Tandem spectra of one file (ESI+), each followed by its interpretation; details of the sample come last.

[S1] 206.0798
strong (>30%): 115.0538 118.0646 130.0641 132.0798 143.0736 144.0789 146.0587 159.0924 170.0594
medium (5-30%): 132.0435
[M+H]+ of C11H11NO3; best candidate, uncertain: Indolelactic acid, O=C(O)C(O)Cc1c[nH]c2ccccc12. Eluted at 1.3 min.
Assigned peaks: 170.0594 = C11H8NO+; 146.0587 = C9H8NO+; 143.0736 = C10H9N+•; 132.0798 = C9H10N+; 132.0435 = C8H6NO+; 130.0641 = C9H8N+; 118.0646 = C8H8N+; 115.0538 = C9H7+
Possible structures for C11H11NO3 [M+H]+ (probability): Indolelactic acid, O=C(O)C(O)Cc1c[nH]c2ccccc12, p=56%; something else, p=44%

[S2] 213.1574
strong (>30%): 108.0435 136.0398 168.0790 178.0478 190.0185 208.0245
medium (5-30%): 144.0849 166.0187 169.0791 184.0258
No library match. No formula scored well. Eluted at 2.2 min.

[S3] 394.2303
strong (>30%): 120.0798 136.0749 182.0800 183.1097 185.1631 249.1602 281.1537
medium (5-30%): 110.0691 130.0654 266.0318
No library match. No formula scored well. Low-mass fragments fit 130.0654 C9H8N+, 120.0798 C8H10N+. Eluted at 3.0 min.

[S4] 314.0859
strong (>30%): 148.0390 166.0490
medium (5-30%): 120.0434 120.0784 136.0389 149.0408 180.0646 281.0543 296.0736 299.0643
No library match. Ranked ion formulas (unconfirmed): C14H20NO3S2+ 0.19. Eluted at 3.0 min.

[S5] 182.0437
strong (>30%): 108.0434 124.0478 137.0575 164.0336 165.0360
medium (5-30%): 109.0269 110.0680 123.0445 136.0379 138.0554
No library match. No formula scored well. Mass differences fit H2O to 164.0336, CH2O2 to 136.0379, C2H2O3 to 108.0434. Low-mass fragments fit 138.0554 C7H8NO2+, 123.0445 C7H7O2+. Eluted at 1.3 min.

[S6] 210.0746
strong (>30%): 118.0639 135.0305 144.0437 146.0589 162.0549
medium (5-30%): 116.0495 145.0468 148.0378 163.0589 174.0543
C10H12NO4+; most likely C10H11NO4 as [M+H]+. No structure assigned. Eluted at 0.9 min.
Assigned peaks: 174.0543 = C10H8NO2+; 162.0549 = C9H8NO2+; 148.0378 = C8H6NO2+; 146.0589 = C9H8NO+; 144.0437 = C9H6NO+; 135.0305 = C7H5NO2+•; 118.0639 = C8H8N+; 116.0495 = C8H6N+

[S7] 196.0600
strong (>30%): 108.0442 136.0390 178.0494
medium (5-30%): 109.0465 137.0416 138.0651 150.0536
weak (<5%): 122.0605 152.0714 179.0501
[M+H]+ of C9H9NO4; probably N-Acetyl Mesalazine, CC(=O)Nc1ccc(O)c(C(=O)O)c1 or a near isomer. Class: Benzene and substituted derivatives. Eluted at 2.4 min.
Assigned peaks: 178.0494 = C9H8NO3+; 150.0536 = C8H8NO2+; 136.0390 = C7H6NO2+; 108.0442 = C6H6NO+
Possible structures for C9H9NO4 [M+H]+ (probability): N-Acetyl Mesalazine, CC(=O)Nc1ccc(O)c(C(=O)O)c1, p=42%; something else, p=58%

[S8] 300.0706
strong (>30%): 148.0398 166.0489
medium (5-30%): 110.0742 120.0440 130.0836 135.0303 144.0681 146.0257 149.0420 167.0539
C12H14NO8+; most likely C12H13NO8 as [M+H]+. No structure assigned. Eluted at 1.3 min.
Assigned peaks: 166.0489 = C8H8NO3+; 148.0398 = C8H6NO2+; 120.0440 = C7H6NO+

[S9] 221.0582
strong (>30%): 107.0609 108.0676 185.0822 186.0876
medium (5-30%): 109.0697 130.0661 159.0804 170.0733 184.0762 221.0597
C10H10ClN4+; most likely C10H9ClN4 as [M+H]+. No structure assigned. This scan alone may not settle the call. Eluted at 0.8 min.
Assigned peaks: 221.0597 = precursor; 185.0822 = C10H9N4+; 108.0676 = C6H8N2+•; 107.0609 = C6H7N2+
Possible structures for C10H9ClN4 [M+H]+ (probability): 4-N-(6-chloropyridazin-3-yl)benzene-1,4-diamine, Nc1ccc(Nc2ccc(Cl)nn2)cc1, p=16%; something else, p=84%

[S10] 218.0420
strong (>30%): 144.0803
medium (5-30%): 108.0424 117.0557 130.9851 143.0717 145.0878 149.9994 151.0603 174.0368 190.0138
Composition C9H9NNaO4+; not identified further. This ion alone may not settle the call. Much of the strong signal is not assigned to this ion. Eluted at 1.8 min.

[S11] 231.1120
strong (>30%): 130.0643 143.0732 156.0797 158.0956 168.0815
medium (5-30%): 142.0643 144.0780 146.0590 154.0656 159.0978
[M+H]+ of C13H14N2O2; best candidate, uncertain: Tetrahydroharman-3-carboxylic acid, CC1NC(C(=O)O)Cc2c1[nH]c1ccccc21. Eluted at 2.7 min.
Assigned peaks: 158.0956 = C11H12N+; 156.0797 = C11H10N+; 154.0656 = C11H8N+; 146.0590 = C9H8NO+; 143.0732 = C10H9N+•; 142.0643 = C10H8N+; 130.0643 = C9H8N+
Possible structures for C13H14N2O2 [M+H]+ (probability): Tetrahydroharman-3-carboxylic acid, CC1NC(C(=O)O)Cc2c1[nH]c1ccccc21, p=69%; CC1c2c([nH]c3ccccc23)CNC1C(=O)O, p=4%; something else, p=27%

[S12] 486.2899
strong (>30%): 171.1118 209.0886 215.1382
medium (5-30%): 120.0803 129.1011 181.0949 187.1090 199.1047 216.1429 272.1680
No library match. No formula scored well. Low-mass fragments fit 120.0803 C8H10N+. Eluted at 2.6 min.

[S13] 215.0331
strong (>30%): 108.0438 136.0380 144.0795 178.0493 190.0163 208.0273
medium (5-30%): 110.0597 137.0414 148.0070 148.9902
Likely calcium adduct ion: CaC6H11N2O4+. Eluted at 2.0 min.

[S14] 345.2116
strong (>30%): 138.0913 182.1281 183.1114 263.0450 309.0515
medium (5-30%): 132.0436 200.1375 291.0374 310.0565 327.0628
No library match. No formula scored well. Eluted at 0.9 min.

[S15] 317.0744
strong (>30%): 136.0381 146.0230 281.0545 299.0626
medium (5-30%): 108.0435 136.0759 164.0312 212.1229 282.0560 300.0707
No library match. No formula scored well. Mass differences fit H2O to 299.0626, 2 H2O to 281.0545. Low-mass fragments fit 136.0759 C8H10NO+. Eluted at 2.8 min.

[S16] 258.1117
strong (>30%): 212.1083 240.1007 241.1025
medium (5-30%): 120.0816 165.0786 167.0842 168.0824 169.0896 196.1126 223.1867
C15H16NO3+; most likely C15H15NO3 as [M+H]+. No structure assigned. Eluted at 2.7 min.

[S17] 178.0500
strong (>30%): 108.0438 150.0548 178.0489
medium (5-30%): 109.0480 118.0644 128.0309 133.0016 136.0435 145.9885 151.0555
Best ion formula, uncertain: C9H8NO3+. Eluted at 2.1 min.

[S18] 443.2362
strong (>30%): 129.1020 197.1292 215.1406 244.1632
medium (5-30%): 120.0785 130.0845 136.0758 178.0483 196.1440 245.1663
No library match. No formula scored well. Low-mass fragments fit 136.0758 C8H10NO+. Eluted at 2.6 min.

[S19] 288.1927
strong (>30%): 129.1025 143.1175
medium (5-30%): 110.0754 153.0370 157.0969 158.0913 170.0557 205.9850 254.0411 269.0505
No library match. No formula scored well. Low-mass fragments fit 129.1025 C6H13N2O+. Eluted at 2.6 min.

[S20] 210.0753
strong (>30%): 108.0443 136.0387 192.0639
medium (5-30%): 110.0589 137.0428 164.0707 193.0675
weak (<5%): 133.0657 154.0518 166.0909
Likely 2-hydroxy-5-(propanoylamino)benzoic acid, CCC(=O)Nc1ccc(O)c(C(=O)O)c1 (C10H11NO4, [M+H]+). Class: Benzene and substituted derivatives. Eluted at 3.1 min.
Assigned peaks: 192.0639 = C10H10NO3+; 164.0707 = C9H10NO2+; 136.0387 = C7H6NO2+; 110.0589 = C6H8NO+; 108.0443 = C6H6NO+
Possible structures for C10H11NO4 [M+H]+ (probability): 2-hydroxy-5-(propanoylamino)benzoic acid, CCC(=O)Nc1ccc(O)c(C(=O)O)c1, p=77%; something else, p=23%

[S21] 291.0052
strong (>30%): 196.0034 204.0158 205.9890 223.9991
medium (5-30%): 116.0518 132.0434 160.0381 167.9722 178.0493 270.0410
Likely metal adduct ion. Eluted at 1.9 min.

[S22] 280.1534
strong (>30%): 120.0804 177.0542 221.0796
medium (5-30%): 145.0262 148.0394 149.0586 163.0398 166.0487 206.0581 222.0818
Likely Feruloylcholine, COc1cc(C=CC(=O)OCC[N+](C)(C)C)ccc1O (C15H22NO4, [M]+). Eluted at 3.1 min.
Assigned peaks: 221.0796 = C12H13O4+ from *CCOC(=O)C=Cc1ccc(O)c(OC)c1; 206.0581 = C11H10O4+•; 177.0542 = C10H9O3+ feruloyl acylium; 166.0487 = C8H8NO3+; 149.0586 = C9H9O2+ from *C=Cc1ccc(O)c(OC)c1; 148.0394 = C8H6NO2+; 120.0804 = C8H10N+
Possible structures for C15H22NO4 [M]+ (probability): Feruloylcholine, COc1cc(C=CC(=O)OCC[N+](C)(C)C)ccc1O, p=71%; COc1ccc(C=CC(=O)OCC[N+](C)(C)C)cc1O, p=5%; something else, p=24%

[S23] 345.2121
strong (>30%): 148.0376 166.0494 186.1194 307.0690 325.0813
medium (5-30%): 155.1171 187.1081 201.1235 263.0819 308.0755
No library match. No formula scored well. Eluted at 2.5 min.

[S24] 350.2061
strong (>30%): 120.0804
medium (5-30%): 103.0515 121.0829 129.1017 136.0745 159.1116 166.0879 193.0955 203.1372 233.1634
C18H28N3O4+; most likely C18H27N3O4 as [M+H]+. No structure assigned. Eluted at 3.1 min.
Assigned peaks: 233.1634 = C14H21N2O+; 203.1372 = C9H19N2O3+; 193.0955 = C10H13N2O2+; 159.1116 = C7H15N2O2+; 136.0745 = C8H10NO+; 129.1017 = C6H13N2O+; 120.0804 = C8H10N+
Possible structures for C18H27N3O4 [M+H]+ (probability): Phe-Ala-Ile, CCC(C)C(NC(=O)C(C)NC(=O)C(N)Cc1ccccc1)C(=O)O, p=15%; Phe-Ile-Ala, CCC(C)C(NC(=O)C(N)Cc1ccccc1)C(=O)NC(C)C(=O)O, p=7%; Phe-Leu-Ala, CC(C)CC(NC(=O)C(N)Cc1ccccc1)C(=O)NC(C)C(=O)O, p=4%; something else, p=74%

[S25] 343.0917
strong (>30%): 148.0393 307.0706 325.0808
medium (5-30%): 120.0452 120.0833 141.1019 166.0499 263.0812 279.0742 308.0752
Best ion formula, uncertain: C17H15N2O6+. Eluted at 2.6 min.
Assigned peaks: 325.0808 = C17H13N2O5+; 307.0706 = C17H11N2O4+; 279.0742 = C16H11N2O3+; 263.0812 = C16H11N2O2+; 166.0499 = C8H8NO3+; 148.0393 = C8H6NO2+

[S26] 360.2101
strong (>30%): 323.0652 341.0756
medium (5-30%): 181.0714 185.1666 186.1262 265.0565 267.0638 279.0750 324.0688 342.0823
Best ion formula, uncertain: C16H30N3O6+. This spectrum alone may not be enough to confirm it. Much of the strong signal is not assigned to this ion. Eluted at 0.9 min.

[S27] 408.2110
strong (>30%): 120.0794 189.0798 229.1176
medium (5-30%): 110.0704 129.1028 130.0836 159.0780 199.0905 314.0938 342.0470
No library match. No formula scored well. Low-mass fragments fit 129.1028 C6H13N2O+. Eluted at 3.0 min.

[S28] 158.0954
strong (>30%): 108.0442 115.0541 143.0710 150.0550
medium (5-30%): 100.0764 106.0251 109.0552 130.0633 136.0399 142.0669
Best ion formula, uncertain: C11H12N+. This scan alone may not settle the call. Much of the strong signal is not assigned to this ion. Eluted at 2.2 min.

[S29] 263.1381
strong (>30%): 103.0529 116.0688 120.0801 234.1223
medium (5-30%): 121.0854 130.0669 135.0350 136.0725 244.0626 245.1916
C14H19N2O3+; most likely C14H18N2O3 as [M+H]+. No structure assigned. Much of the strong signal is not assigned to this ion. Eluted at 2.8 min.

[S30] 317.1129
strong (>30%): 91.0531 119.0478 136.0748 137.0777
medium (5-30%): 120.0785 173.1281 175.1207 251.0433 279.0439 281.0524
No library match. No formula scored well. Eluted at 2.8 min.

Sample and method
Source: Homo sapiens
Instrument: maXis
Preparation in this study: C18 reversed-phase LC-MS/MS, positive polarity, maXis instrument.
Material: stool
Clinical group: inflammatory bowel disease
Method: C18 LC-MS/MS, positive mode, maXis
Project: IBD Biobank Stool Samples - C18-LC-MS/MS Positive Polarity
Repository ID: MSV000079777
